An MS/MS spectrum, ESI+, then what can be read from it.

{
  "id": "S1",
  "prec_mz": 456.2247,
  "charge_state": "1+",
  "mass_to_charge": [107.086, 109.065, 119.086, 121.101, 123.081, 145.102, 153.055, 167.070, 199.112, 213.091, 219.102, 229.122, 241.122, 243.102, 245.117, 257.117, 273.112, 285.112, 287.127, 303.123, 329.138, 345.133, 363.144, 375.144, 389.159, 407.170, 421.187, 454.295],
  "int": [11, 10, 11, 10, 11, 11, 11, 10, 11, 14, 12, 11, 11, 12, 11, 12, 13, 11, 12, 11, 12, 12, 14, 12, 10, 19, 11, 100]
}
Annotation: Precursor loses H2O + NH3 to 421.187. Low-mass fragments fit 145.102 C11H13+, 121.101 C9H13+, 119.086 C9H11+, 107.086 C8H11+. Retention time: 495 s.

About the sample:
Listed for the study as a whole: Synechococcus, environmental samples
Mass spectrometer: Q Exactive HF-X
Preparation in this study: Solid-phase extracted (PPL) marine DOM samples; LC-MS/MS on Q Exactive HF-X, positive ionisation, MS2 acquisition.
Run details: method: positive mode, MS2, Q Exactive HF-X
Data set: DOM Interlab-LCMS 2021 - lab 18
Accession: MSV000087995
